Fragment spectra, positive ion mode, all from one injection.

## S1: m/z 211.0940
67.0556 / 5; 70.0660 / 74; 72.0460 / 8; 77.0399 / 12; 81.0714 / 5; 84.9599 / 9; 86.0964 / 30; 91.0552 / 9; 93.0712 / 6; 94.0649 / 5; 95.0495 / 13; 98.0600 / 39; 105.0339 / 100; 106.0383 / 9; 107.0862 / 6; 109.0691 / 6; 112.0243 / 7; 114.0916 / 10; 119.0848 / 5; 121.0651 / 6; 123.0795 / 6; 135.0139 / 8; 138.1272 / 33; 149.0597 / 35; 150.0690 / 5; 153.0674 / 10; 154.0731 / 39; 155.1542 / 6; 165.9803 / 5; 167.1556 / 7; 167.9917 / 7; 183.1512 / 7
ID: Not annotated. Observed at 3.5 min.

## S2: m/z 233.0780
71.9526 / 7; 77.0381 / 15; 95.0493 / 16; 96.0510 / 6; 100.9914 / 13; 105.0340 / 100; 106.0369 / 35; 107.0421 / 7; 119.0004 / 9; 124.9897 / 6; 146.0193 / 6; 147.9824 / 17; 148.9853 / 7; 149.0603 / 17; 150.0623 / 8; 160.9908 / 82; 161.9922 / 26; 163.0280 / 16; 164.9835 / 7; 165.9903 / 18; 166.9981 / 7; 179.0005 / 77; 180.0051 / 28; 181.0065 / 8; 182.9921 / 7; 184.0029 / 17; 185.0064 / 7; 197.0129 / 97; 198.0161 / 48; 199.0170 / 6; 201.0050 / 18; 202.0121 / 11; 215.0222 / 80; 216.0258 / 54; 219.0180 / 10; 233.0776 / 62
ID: The ion is C11H14NaO4+. This scan alone may not settle the call. Much of the strong signal is not assigned to this ion. Observed at 3.7 min.

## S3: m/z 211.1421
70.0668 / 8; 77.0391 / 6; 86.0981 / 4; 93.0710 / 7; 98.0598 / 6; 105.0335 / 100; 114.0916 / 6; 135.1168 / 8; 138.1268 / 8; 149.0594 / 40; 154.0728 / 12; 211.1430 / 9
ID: Best ion formula, uncertain: C11H19N2O2+. Estimated probability 0.75. Observed at 4.3 min.
Assigned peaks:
  77.0391 C6H5+ loss of C5H14N2O2
  93.0710 C7H9+ loss of C4H10N2O2
  98.0598 C5H8NO+ loss of C6H11NO
  105.0335 C7H5O+ loss of C4H14N2O
  114.0916 C6H12NO+ loss of C5H7NO
  135.1168 C10H15+ loss of CH4N2O2
  211.1430 C11H19N2O2+ precursor

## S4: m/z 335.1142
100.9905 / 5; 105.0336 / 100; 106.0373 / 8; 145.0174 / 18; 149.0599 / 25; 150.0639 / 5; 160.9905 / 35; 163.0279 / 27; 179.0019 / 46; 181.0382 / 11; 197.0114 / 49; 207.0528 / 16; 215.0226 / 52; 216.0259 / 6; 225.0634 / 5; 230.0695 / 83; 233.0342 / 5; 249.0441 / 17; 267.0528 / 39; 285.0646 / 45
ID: Likely metal adduct ion. Estimated probability 0.66. Observed at 3.7 min.

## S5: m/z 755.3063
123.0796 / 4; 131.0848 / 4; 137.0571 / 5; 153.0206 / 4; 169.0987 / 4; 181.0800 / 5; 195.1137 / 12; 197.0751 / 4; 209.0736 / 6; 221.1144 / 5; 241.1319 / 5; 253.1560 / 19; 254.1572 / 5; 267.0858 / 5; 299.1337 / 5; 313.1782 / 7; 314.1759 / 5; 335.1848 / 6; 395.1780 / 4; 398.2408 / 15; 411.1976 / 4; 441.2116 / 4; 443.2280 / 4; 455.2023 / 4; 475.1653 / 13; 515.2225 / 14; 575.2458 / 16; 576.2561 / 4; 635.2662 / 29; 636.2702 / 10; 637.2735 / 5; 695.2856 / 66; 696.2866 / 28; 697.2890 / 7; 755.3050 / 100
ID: Neutral losses: C2H4O2 to 695.2856, C6H12O6 to 575.2458. Observed at 5.5 min.

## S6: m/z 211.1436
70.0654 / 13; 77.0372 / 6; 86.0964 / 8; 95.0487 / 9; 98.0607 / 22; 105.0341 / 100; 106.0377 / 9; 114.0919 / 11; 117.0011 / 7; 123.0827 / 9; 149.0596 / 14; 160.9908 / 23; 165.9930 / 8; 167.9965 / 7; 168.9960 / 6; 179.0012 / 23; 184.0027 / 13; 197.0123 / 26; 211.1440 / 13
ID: Best ion formula, uncertain: C11H19N2O2+. Estimated probability 0.83. Observed at 6.6 min.
Assigned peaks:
  70.0654 C4H8N+ loss of C7H11NO2
  86.0964 C5H12N+ loss of C6H7NO2
  95.0487 C6H7O+ loss of C5H12N2O
  98.0607 C5H8NO+ loss of C6H11NO
  105.0341 C7H5O+ loss of C4H14N2O
  114.0919 C6H12NO+ loss of C5H7NO
  211.1440 C11H19N2O2+ precursor

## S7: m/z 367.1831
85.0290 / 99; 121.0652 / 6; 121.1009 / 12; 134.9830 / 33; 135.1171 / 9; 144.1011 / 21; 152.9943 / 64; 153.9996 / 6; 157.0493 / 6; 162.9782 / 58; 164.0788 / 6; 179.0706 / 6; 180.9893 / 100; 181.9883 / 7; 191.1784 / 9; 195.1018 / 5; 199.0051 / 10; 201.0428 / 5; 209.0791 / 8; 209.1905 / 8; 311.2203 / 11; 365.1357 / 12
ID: By mass alone: 135.1171 C10H15+, 121.1009 C9H13+, 85.0290 C4H5O2+. Observed at 5.7 min.

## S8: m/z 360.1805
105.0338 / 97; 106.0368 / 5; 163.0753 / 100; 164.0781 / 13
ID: [M+NH4]+ of C20H22O5; best candidate, uncertain: Di(propylene glycol) dibenzoate, CC(COCC(C)OC(=O)c1ccccc1)OC(=O)c1ccccc1. Likely class: Benzene and substituted derivatives. Estimated probability 0.63. Observed at 6.8 min.
Assigned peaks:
  105.0338 C7H5O+
  163.0753 C10H11O2+ loss of C10H15NO3
Possible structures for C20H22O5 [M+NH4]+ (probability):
  Di(propylene glycol) dibenzoate, CC(COCC(C)OC(=O)c1ccccc1)OC(=O)c1ccccc1 (0.63)
  2-(2-benzoyloxypropoxy)propyl benzoate, CC(COC(=O)c1ccccc1)OCC(C)OC(=O)c1ccccc1 (0.14)
  2-(1-benzoyloxypropan-2-yloxy)propyl benzoate, CC(COC(=O)c1ccccc1)OC(C)COC(=O)c1ccccc1 (0.06)
  3-(3-benzoyloxypropoxy)propyl benzoate, O=C(OCCCOCCCOC(=O)c1ccccc1)c1ccccc1 (0.04)
  not listed (0.13)

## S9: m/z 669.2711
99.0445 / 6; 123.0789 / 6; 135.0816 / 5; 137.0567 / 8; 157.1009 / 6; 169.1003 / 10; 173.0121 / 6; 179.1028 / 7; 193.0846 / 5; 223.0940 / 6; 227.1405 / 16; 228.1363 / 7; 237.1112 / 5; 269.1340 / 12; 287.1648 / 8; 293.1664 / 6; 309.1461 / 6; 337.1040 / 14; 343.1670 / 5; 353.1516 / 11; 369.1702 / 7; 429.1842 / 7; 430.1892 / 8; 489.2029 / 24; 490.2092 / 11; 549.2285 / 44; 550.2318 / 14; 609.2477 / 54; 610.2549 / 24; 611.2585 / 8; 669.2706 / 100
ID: Best ion formula, uncertain: C30H46NaO15+. This scan alone may not settle the call. Observed at 5.3 min.

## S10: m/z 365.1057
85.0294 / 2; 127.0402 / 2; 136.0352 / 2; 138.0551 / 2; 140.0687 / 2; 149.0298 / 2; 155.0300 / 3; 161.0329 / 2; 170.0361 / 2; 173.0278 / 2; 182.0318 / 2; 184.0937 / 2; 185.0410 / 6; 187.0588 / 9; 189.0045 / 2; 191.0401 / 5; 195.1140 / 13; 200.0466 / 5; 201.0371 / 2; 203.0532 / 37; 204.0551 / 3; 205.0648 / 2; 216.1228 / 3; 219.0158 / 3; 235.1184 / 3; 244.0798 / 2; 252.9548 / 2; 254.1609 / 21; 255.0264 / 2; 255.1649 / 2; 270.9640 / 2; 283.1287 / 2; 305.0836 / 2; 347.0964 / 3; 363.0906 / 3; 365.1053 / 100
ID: C12H22NaO11+; most likely C12H22O11 as [M+Na]+. No structure assigned. Likely class: Organooxygen compounds. Estimated probability 0.80. Observed at 0.2 min.
Assigned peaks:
  85.0294 C4H5O2+
  127.0402 C6H7O3+
  187.0588 C6H12NaO5+ loss of C6H10O6
  189.0045 C6H5O7+ loss of C6H17NaO4
  200.0466 C12H8O3+•
  201.0371 C6H10NaO6+ loss of C6H12O5
  203.0532 C6H12NaO6+ loss of C6H10O5
  235.1184 C10H19O6+ loss of C2H3NaO5
  305.0836 C10H18NaO9+ loss of C2H4O2
  347.0964 C12H20NaO10+ loss of H2O
  365.1053 C12H22NaO11+ precursor

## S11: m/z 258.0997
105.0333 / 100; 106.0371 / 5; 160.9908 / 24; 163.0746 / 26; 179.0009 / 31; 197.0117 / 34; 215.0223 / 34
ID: Reads as calcium adduct ion (CaC10H20NO4+). Estimated probability 0.52. Observed at 4.5 min.

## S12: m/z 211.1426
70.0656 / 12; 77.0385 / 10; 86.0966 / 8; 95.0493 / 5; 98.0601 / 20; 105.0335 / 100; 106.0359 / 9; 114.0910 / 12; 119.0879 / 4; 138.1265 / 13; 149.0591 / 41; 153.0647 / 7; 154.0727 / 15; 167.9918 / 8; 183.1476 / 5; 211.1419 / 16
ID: Best ion formula, uncertain: C11H19N2O2+. Estimated probability 0.75. Observed at 4.9 min.
Assigned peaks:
  70.0656 C4H8N+ loss of C7H11NO2
  77.0385 C6H5+ loss of C5H14N2O2
  86.0966 C5H12N+ loss of C6H7NO2
  95.0493 C6H7O+ loss of C5H12N2O
  98.0601 C5H8NO+ loss of C6H11NO
  105.0335 C7H5O+ loss of C4H14N2O
  114.0910 C6H12NO+ loss of C5H7NO

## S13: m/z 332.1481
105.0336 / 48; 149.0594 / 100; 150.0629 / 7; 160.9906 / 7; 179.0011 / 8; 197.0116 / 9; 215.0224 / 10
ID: [M+NH4]+ of C18H18O5; probably Diethylene glycol dibenzoate, O=C(OCCOCCOC(=O)c1ccccc1)c1ccccc1 or a near isomer. Likely class: Benzene and substituted derivatives. Estimated probability 0.86. Observed at 6.0 min.
Assigned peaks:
  105.0336 C7H5O+
  149.0594 C9H9O2+ loss of C9H13NO3
Possible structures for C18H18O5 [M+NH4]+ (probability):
  Diethylene glycol dibenzoate, O=C(OCCOCCOC(=O)c1ccccc1)c1ccccc1 (0.47)
  not listed (0.53)

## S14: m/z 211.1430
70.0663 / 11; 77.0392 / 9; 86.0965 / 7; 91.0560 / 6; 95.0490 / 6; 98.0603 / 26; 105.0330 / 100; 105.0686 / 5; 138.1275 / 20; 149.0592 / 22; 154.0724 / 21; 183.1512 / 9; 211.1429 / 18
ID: Best ion formula, uncertain: C11H19N2O2+. Estimated probability 0.75. Observed at 5.4 min.
Assigned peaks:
  70.0663 C4H8N+ loss of C7H11NO2
  77.0392 C6H5+ loss of C5H14N2O2
  86.0965 C5H12N+ loss of C6H7NO2
  95.0490 C6H7O+ loss of C5H12N2O
  98.0603 C5H8NO+ loss of C6H11NO
  105.0330 C7H5O+ loss of C4H14N2O
  138.1275 C9H16N+ loss of C2H3NO2
  211.1429 C11H19N2O2+ precursor

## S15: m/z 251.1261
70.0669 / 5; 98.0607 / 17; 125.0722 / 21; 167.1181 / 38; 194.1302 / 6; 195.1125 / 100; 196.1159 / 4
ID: By mass alone: 98.0607 C5H8NO+. Observed at 0.4 min.

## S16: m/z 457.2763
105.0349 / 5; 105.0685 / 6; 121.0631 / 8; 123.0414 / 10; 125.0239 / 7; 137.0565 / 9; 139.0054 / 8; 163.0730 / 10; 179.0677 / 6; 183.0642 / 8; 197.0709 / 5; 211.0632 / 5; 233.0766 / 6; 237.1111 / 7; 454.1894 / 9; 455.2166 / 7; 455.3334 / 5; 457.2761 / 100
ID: [M+Na]+ of C22H42O8; a weak lead is Bis[2-(2-butoxyethoxy)ethyl] hexandioate, CCCCOCCOCCOC(=O)CCCCC(=O)OCCOCCOCCCC or something close to it. This scan alone may not settle the call. Estimated probability 0.60. Observed at 6.6 min.
Assigned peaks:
  121.0631 C6H10NaO+
  123.0414 C5H8NaO2+
  125.0239 C6H5O3+
  137.0565 C6H10NaO2+
  163.0730 C8H12NaO2+
  179.0677 C8H12NaO3+
  183.0642 C7H12NaO4+
  457.2761 C22H42NaO8+ precursor
Possible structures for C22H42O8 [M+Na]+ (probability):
  Bis[2-(2-butoxyethoxy)ethyl] hexandioate, CCCCOCCOCCOC(=O)CCCCC(=O)OCCOCCOCCCC (0.21)
  bis[2-(2-butoxyethoxy)ethyl] 2,3-dimethylbutanedioate, CCCCOCCOCCOC(=O)C(C)C(C)C(=O)OCCOCCOCCCC (0.05)
  bis[2-(2-butoxyethoxy)ethyl] 3-methylpentanedioate, CCCCOCCOCCOC(=O)CC(C)CC(=O)OCCOCCOCCCC (0.05)
  not listed (0.69)

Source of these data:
Sample origin: Homo sapiens
Mass spectrometer: maXis
Sample: clinical group: preterm infant; material: infant stool; method: C18 RP-UHPLC, positive mode, Bruker maXis
Title: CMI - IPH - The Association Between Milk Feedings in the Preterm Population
